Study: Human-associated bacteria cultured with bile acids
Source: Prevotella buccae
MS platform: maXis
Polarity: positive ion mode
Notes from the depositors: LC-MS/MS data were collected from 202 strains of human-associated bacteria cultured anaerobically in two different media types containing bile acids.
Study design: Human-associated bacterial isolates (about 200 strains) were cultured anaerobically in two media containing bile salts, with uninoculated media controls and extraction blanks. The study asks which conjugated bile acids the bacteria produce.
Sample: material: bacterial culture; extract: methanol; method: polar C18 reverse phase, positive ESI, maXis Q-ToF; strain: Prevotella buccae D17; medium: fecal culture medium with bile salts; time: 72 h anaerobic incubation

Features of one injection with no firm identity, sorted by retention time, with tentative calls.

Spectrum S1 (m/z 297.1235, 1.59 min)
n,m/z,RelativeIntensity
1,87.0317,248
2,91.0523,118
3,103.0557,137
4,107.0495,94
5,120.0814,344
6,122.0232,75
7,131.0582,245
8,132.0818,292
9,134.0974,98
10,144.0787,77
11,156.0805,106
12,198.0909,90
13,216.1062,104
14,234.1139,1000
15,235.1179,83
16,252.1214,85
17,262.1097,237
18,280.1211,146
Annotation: Best ion formula, uncertain: C17H17N2O3+. (p = 0.60).
Peak formulas, by exact mass: 107.0495 C7H7O+; 120.0814 C8H10N+; 122.0232 C6H4NO2+; 156.0805 C11H10N+; 198.0909 C13H12NO+ loss of C4H5NO2; 234.1139 C16H14N2+•; 262.1097 C17H14N2O+•; 280.1211 C17H16N2O2+•

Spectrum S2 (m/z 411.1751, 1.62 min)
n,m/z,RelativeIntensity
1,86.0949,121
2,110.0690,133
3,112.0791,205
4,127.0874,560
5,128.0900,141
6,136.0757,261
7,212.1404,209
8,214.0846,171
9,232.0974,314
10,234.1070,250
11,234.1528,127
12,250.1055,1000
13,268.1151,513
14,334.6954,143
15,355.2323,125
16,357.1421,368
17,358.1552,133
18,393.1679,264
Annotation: Mass differences fit 3 H2O to 357.1421. Fragments with one fitting formula: 127.0874 C6H11N2O+.

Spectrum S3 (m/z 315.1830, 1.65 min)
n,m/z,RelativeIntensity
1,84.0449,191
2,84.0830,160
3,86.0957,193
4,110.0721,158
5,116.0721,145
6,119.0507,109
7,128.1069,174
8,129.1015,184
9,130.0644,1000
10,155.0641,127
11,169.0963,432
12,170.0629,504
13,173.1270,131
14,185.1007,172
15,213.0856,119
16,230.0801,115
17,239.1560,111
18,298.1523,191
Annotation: Likely formula C17H22N4O2 ([M+H]+, ion C17H23N4O2+). A better scan would help confirm this. (p = 0.72).
Peak formulas, by exact mass: 84.0449 C4H6NO+; 86.0957 C5H12N+; 110.0721 C5H8N3+; 128.1069 C7H14NO+; 129.1015 C6H13N2O+; 130.0644 C9H8N+; 169.0963 C8H13N2O2+; 230.0801 C11H10N4O2+•

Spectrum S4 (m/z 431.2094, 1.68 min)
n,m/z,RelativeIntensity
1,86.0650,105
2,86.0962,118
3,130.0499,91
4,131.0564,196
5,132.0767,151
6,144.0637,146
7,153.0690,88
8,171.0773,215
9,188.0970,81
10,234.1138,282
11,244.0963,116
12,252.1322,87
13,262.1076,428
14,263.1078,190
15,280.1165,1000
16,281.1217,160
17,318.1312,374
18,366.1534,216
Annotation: Fragments with one fitting formula: 130.0499 C5H8NO3+, 86.0962 C5H12N+.

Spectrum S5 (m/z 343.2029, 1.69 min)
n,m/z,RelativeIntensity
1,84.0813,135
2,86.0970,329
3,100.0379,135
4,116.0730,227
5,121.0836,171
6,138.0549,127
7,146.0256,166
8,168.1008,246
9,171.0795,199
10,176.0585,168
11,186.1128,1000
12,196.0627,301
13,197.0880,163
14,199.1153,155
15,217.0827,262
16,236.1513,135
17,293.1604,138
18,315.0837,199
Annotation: Fragments with one fitting formula: 86.0970 C5H12N+, 84.0813 C5H10N+. Formula candidates: C20H27N2O3+ (45% of fragment height).

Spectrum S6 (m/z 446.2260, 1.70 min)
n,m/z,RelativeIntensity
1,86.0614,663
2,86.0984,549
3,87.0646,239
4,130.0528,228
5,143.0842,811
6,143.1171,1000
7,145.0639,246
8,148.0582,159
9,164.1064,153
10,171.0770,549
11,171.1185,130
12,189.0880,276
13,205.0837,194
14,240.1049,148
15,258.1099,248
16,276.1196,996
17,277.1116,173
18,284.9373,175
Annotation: Likely formula C18H31N5O8 ([M+H]+, ion C18H32N5O8+). A better scan would help confirm this. (p = 0.85).
Peak formulas, by exact mass: 130.0528 C8H6N2+•; 143.1171 C7H15N2O+; 145.0639 C10H9O+; 164.1064 C10H14NO+; 171.0770 C7H11N2O3+; 189.0880 C7H13N2O4+; 205.0837 C10H11N3O2+•; 276.1196 C10H18N3O6+

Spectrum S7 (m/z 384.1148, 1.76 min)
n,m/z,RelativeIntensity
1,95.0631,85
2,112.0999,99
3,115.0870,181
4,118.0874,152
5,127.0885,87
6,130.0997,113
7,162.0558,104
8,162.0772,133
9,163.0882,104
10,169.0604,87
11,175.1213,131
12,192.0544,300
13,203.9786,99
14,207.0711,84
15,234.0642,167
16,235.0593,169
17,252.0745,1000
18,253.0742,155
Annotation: Likely S-N6-succinyladenosine, O=C(O)CC(Nc1ncnc2c1ncn2C1OC(CO)C(O)C1O)C(=O)O (C14H17N5O8, [M+H]+). (p = 0.80).
Chance of each structure for C14H17N5O8 [M+H]+: S-N6-succinyladenosine, O=C(O)CC(Nc1ncnc2c1ncn2C1OC(CO)C(O)C1O)C(=O)O: 0.80; not listed: 0.20
Peak formulas, by exact mass: 115.0870 C5H11N2O+; 162.0558 C9H8NO2+; 162.0772 C7H8N5+; 169.0604 C7H9N2O3+; 234.0642 C11H10N2O4+•; 252.0745 C11H12N2O5+•

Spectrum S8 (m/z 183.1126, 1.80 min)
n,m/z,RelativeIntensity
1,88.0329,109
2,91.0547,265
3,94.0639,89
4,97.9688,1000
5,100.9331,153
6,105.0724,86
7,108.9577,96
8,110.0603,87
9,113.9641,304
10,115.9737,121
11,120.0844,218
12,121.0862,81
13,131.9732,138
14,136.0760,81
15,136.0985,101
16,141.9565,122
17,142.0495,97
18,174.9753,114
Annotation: Best ion formula, uncertain: C9H15N2O2+. Some main peaks are unassigned, so the spectrum may be mixed.

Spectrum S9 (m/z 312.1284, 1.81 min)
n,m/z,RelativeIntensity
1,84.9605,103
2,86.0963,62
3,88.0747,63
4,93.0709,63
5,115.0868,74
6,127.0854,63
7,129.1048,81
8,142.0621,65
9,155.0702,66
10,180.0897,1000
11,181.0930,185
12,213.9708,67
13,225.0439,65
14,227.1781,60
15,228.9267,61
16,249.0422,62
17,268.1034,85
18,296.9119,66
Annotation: Best ion formula, uncertain: C12H18N5O5+. A better scan would help confirm this. (p = 0.60).
Chance of each structure for C12H17N5O5 [M+H]+: N2,N2-Dimethylguanosine, CN(C)c1nc2c(ncn2C2OC(CO)C(O)C2O)c(=O)[nH]1: 0.30; not listed: 0.70
Peak formulas, by exact mass: 86.0963 C5H12N+; 115.0868 C5H11N2O+; 155.0702 C8H11O3+; 180.0897 C9H12N2O2+•; 268.1034 C10H14N5O4+ loss of C2H4O

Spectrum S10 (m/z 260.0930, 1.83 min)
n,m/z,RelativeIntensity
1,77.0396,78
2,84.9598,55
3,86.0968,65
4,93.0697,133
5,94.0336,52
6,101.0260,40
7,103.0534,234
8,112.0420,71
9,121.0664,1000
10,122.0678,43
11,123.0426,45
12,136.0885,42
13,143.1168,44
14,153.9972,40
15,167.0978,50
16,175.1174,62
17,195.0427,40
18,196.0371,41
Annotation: Best ion formula, uncertain: C14H14NO4+. A better scan would help confirm this. Some main peaks are unassigned, so the spectrum may be mixed.

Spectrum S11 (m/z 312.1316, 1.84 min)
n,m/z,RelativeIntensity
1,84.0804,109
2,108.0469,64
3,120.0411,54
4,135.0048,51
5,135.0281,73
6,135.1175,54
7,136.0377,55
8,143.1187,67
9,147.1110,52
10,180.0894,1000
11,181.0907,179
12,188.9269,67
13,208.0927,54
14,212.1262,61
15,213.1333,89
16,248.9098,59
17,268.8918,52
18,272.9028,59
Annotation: Best ion formula, uncertain: C12H18N5O5+. (p = 0.66).
Chance of each structure for C12H17N5O5 [M+H]+: N2,N2-Dimethylguanosine, CN(C)c1nc2c(ncn2C2OC(CO)C(O)C2O)c(=O)[nH]1: 0.36; not listed: 0.64
Peak formulas, by exact mass: 84.0804 C5H10N+; 135.0281 C4H7O5+; 143.1187 C7H15N2O+; 180.0894 C9H12N2O2+•; 208.0927 C6H14N3O5+; 213.1333 C9H17N4O2+ loss of C3HNO3

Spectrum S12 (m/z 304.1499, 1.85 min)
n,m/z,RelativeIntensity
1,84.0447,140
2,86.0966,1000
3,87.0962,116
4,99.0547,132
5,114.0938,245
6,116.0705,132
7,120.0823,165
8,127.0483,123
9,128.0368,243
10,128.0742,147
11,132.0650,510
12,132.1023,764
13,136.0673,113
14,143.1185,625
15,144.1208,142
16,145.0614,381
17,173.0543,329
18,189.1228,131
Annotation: Best ion formula, uncertain: C12H22N3O6+. (p = 0.55).
Chance of each structure for C12H21N3O6 [M+H]+: Gly-Asp-Leu, CC(C)CC(NC(=O)C(CC(=O)O)NC(=O)CN)C(=O)O: 0.15; Asp-Gly-Leu, CC(C)CC(NC(=O)CNC(=O)C(N)CC(=O)O)C(=O)O: 0.09; Gly-Asp-Ile, CCC(C)C(NC(=O)C(CC(=O)O)NC(=O)CN)C(=O)O: 0.07; Asp-Gly-Ile, CCC(C)C(NC(=O)CNC(=O)C(N)CC(=O)O)C(=O)O: 0.06; Leu-Gly-Asp, CC(C)CC(N)C(=O)NCC(=O)NC(CC(=O)O)C(=O)O: 0.04; not listed: 0.59
Peak formulas, by exact mass: 84.0447 C4H6NO+; 86.0966 C5H12N+; 99.0547 C4H7N2O+; 116.0705 C5H10NO2+; 132.0650 C5H10NO3+; 132.1023 C6H14NO2+; 143.1185 C7H15N2O+; 145.0614 C5H9N2O3+; 189.1228 C8H17N2O3+

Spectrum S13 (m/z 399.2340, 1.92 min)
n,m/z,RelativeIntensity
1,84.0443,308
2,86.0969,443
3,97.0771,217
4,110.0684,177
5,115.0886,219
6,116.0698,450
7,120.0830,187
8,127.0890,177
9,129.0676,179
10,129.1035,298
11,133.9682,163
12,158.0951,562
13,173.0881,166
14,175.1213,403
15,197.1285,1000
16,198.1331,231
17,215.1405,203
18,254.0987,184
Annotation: Tentatively Pyroglutamylisoleucylarginine, CCC(C)C(NC(=O)C1CCC(=O)N1)C(=O)NC(CCCN=C(N)N)C(=O)O or a related isomer (C17H30N6O5, [M+H]+). (p = 0.58).
Chance of each structure for C17H30N6O5 [M+H]+: Pyroglutamylisoleucylarginine, CCC(C)C(NC(=O)C1CCC(=O)N1)C(=O)NC(CCCN=C(N)N)C(=O)O: 0.15; CC(C)CC(NC(=O)C1CCC(=O)N1)C(=O)NC(CCCN=C(N)N)C(=O)O: 0.05; not listed: 0.80
Peak formulas, by exact mass: 84.0443 C4H6NO+; 86.0969 C5H12N+; 116.0698 C5H10NO2+; 197.1285 C10H17N2O2+; 215.1405 C13H17N3+•

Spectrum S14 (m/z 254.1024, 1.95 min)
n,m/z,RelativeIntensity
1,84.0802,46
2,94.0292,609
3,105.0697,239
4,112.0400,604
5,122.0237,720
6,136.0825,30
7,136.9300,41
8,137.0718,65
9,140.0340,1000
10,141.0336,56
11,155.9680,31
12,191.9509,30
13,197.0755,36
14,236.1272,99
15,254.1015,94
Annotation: Likely formula C12H15NO5 ([M+H]+, ion C12H16NO5+). (p = 0.88).
Peak formulas, by exact mass: 84.0802 C5H10N+; 94.0292 C5H4NO+; 105.0697 C8H9+; 112.0400 C5H6NO2+; 122.0237 C6H4NO2+; 140.0340 C6H6NO3+; 254.1015 precursor

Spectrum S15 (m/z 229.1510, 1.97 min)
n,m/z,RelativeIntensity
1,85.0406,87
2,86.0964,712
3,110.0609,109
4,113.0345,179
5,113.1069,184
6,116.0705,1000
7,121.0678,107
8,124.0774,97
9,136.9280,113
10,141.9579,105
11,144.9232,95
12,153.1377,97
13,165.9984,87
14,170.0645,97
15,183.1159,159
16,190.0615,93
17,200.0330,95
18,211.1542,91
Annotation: Fragments with one fitting formula: 86.0964 C5H12N+.

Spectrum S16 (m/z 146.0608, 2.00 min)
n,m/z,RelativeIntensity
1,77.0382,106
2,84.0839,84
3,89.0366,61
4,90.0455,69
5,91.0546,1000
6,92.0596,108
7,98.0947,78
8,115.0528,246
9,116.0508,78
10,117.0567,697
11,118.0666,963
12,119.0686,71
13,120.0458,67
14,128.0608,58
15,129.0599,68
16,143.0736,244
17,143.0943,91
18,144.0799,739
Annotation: The ion is C9H8NO+. A better scan would help confirm this.

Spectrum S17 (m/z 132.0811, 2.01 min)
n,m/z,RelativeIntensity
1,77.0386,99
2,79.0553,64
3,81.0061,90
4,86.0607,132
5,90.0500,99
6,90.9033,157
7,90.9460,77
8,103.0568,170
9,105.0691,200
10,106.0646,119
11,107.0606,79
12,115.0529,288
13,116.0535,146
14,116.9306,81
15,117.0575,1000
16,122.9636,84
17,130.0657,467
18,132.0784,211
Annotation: The ion is C9H10N+. A better scan would help confirm this.

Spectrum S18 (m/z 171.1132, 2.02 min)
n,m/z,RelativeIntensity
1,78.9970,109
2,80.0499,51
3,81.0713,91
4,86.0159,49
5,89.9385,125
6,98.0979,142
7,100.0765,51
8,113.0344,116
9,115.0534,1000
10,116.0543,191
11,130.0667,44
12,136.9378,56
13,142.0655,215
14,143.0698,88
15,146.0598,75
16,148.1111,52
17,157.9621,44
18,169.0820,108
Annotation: Best ion formula, uncertain: C8H15N2O2+. Some main peaks are unassigned, so the spectrum may be mixed.

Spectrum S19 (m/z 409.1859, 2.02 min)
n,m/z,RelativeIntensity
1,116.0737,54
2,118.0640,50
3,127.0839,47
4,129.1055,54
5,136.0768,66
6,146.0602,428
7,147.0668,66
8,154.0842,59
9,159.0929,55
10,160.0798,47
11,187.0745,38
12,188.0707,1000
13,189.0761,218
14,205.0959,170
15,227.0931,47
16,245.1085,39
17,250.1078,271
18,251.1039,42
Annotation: Likely formula C22H24N4O4 ([M+H]+, ion C22H25N4O4+). (p = 0.80).
Peak formulas, by exact mass: 146.0602 C9H8NO+; 147.0668 C7H7N4+; 188.0707 C11H10NO2+; 205.0959 C11H13N2O2+; 227.0931 C12H11N4O+; 250.1078 C13H16NO4+; 251.1039 C12H15N2O4+

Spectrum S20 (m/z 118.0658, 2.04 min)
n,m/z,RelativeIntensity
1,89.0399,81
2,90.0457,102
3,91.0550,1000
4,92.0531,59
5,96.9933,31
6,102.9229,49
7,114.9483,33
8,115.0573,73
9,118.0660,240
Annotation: The ion is C8H8N+. A better scan would help confirm this. (p = 0.91).
Peak formulas, by exact mass: 90.0457 C7H6+•; 91.0550 C7H7+ loss of HCN; 118.0660 precursor

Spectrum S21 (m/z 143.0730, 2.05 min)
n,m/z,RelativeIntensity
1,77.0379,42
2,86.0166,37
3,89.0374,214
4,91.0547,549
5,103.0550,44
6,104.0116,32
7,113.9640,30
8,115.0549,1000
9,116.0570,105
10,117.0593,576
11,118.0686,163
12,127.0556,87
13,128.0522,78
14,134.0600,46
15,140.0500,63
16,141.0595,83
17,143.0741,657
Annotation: Fragments with one fitting formula: 115.0549 C9H7+, 91.0547 C7H7+.

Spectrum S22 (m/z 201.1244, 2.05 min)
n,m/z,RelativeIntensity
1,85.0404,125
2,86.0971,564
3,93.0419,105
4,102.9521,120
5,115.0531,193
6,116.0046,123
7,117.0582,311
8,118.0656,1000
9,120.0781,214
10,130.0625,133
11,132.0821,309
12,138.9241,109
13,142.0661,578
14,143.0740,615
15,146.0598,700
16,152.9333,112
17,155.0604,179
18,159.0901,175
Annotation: Best ion formula, uncertain: C9H17N2O3+. A better scan would help confirm this.

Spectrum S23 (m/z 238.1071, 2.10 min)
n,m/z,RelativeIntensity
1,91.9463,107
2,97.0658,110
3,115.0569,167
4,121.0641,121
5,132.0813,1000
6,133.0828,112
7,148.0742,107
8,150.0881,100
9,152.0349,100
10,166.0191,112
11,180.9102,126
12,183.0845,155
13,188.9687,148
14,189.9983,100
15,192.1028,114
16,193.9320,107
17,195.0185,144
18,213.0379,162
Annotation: Best ion formula, uncertain: C12H16NO4+.

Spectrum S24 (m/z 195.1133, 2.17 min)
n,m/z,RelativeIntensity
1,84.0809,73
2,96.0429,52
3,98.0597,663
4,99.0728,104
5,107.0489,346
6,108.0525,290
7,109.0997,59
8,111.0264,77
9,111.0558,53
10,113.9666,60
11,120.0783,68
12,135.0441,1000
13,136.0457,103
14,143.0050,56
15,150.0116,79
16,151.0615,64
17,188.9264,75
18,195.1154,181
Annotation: The ion is C10H15N2O2+. A better scan would help confirm this. (p = 0.95).
Peak formulas, by exact mass: 84.0809 C5H10N+; 98.0597 C5H8NO+ loss of C5H7NO; 107.0489 C7H7O+ loss of C3H8N2O; 111.0558 C5H7N2O+ loss of C5H8O; 135.0441 C8H7O2+ loss of C2H8N2

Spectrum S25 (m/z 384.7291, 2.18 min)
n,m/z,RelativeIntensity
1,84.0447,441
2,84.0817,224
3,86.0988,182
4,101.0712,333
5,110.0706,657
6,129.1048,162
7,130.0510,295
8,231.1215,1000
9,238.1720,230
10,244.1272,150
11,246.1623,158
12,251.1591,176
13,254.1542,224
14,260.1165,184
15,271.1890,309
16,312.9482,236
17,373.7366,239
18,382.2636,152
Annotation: Fragments with one fitting formula: 110.0706 C5H8N3+, 101.0712 C4H9N2O+, 84.0817 C5H10N+, 84.0447 C4H6NO+.
